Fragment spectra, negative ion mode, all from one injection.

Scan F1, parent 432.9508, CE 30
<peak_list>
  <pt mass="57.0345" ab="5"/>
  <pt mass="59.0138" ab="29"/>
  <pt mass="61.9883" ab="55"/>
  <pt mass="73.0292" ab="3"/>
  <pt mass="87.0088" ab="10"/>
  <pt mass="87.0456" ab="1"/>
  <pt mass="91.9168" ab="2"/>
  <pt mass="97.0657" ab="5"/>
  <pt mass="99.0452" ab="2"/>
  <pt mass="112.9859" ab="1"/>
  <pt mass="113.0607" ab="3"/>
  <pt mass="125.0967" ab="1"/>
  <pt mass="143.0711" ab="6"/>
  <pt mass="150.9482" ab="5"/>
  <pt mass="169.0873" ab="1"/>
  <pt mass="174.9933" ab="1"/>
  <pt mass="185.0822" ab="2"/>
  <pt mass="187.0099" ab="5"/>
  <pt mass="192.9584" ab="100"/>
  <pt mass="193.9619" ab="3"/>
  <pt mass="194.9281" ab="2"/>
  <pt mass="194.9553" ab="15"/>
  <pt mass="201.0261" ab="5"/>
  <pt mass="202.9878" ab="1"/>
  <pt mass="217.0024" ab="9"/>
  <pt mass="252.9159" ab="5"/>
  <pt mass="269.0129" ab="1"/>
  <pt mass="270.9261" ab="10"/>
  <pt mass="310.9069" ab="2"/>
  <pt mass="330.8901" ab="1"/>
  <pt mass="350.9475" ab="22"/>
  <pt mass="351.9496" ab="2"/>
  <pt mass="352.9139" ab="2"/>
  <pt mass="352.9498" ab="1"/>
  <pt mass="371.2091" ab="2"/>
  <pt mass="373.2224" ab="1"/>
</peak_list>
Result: Low-mass fragments fit 143.0711 C7H11O3-, 87.0088 C3H3O3-, 59.0138 C2H3O2-, 57.0345 C3H5O-. Retention time: 13.5 min.

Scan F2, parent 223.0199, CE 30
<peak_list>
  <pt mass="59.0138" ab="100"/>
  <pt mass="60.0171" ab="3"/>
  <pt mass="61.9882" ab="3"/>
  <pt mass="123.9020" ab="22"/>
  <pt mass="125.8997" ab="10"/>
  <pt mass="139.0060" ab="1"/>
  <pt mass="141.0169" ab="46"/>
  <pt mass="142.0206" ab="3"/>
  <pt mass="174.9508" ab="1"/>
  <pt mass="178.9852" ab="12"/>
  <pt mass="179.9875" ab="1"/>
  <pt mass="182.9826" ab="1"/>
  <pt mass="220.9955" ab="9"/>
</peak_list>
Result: Probably not a sample metabolite as such: salt cluster ion, C6H9O6Na2-. Confidence 0.97. Retention time: 13.8 min.

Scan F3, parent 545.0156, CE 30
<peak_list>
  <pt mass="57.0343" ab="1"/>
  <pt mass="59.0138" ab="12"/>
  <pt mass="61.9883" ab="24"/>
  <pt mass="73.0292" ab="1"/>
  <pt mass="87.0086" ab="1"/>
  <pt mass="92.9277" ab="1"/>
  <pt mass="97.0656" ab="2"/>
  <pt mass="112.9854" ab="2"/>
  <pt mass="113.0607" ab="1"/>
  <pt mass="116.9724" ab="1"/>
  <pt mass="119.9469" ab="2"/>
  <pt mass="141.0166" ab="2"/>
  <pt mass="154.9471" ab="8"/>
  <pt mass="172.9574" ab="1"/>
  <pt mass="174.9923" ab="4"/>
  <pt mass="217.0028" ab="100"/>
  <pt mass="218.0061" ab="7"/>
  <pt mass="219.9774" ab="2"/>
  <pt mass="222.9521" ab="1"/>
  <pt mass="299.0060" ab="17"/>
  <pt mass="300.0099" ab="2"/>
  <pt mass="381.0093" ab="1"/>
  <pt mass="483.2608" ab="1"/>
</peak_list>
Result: Low-mass fragments fit 59.0138 C2H3O2-. Candidate ion formulas, none certain: C12H22N2O16PS2-, score 0.25. Retention time: 13.2 min.

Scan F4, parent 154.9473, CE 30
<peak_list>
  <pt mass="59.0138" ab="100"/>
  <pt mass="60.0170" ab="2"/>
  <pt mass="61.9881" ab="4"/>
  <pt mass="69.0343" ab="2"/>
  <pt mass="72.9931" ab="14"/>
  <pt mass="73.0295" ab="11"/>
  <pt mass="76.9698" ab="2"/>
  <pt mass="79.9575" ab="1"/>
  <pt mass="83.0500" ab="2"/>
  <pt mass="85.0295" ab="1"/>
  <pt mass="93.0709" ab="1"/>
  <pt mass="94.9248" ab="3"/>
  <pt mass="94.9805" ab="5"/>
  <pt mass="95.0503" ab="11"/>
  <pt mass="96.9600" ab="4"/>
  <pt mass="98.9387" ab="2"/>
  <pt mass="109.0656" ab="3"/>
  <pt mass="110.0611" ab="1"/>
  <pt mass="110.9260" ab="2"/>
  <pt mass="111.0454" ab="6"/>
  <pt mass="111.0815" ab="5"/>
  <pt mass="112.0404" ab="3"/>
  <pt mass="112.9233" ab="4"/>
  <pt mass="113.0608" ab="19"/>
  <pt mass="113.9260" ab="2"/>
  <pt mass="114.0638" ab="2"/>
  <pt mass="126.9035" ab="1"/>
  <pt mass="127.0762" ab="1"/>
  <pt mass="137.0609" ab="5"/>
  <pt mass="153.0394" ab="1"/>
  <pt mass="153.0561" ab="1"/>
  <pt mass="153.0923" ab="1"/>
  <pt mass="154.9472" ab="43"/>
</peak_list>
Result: No confident match or formula. The spectrum may be mixed. Retention time: 13.3 min.

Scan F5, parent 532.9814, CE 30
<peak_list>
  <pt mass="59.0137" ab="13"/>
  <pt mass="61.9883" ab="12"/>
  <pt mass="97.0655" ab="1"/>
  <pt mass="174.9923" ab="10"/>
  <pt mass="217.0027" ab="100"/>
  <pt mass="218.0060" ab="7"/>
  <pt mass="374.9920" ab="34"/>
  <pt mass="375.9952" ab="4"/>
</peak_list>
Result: Low-mass fragments fit 59.0137 C2H3O2-. Candidate ion formulas, none certain: C17H13N2O14S2-, score 0.09. Retention time: 13.6 min.

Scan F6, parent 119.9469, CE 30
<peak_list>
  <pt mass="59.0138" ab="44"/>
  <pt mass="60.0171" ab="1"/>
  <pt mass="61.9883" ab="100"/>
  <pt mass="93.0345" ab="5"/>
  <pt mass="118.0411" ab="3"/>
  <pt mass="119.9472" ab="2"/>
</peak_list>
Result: No annotation. Retention time: 13.7 min.

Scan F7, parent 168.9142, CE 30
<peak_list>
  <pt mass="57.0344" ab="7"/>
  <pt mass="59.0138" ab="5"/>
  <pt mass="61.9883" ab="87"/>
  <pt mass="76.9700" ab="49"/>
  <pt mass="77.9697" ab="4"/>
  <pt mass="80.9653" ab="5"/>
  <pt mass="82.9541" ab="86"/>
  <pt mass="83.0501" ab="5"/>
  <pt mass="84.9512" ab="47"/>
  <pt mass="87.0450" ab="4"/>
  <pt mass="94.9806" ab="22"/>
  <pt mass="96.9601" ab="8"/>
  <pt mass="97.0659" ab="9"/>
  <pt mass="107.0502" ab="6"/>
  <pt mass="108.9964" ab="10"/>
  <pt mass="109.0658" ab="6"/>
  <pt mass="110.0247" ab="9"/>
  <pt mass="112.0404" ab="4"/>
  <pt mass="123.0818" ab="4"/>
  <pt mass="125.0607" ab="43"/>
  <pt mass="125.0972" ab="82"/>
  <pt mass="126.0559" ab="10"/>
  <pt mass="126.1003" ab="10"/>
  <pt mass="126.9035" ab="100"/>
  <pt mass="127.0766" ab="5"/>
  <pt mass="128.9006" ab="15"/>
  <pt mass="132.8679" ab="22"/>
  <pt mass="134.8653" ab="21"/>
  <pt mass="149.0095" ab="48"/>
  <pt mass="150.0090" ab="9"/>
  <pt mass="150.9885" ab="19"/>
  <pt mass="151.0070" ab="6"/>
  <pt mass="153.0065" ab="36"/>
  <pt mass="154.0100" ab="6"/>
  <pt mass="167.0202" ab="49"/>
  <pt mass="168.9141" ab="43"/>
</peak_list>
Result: Losses from the precursor: C2H2O to 126.9035. Retention time: 13.0 min.

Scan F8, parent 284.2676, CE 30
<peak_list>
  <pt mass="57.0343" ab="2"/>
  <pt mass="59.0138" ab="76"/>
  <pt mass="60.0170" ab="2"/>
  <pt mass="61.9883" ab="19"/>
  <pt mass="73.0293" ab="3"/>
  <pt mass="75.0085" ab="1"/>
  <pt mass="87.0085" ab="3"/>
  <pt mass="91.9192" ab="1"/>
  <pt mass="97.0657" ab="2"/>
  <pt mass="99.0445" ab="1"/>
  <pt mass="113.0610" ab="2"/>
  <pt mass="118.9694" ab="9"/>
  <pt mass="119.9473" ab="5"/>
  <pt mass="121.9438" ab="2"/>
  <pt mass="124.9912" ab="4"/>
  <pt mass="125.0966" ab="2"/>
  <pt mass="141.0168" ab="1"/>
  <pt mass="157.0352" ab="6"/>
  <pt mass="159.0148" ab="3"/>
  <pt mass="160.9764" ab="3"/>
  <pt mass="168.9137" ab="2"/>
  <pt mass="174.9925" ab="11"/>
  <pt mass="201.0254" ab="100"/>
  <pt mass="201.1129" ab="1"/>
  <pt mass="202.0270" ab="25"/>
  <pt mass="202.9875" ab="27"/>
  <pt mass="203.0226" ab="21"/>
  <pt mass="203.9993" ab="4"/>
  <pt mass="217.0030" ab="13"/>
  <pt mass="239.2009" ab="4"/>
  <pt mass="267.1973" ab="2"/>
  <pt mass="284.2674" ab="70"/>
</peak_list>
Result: The ion is C18H35O2-. What was isolated is the M+1 isotope of that ion. The spectrum may be mixed. Retention time: 13.2 min.

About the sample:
Sample origin: Homo sapiens
Mass spectrometer: Thermo Q Exactive Orbitrap
Clinical group: treatment-resistant depression
Material: blood serum
Run details: sample source: Blood serum; treatment: D
Dataset: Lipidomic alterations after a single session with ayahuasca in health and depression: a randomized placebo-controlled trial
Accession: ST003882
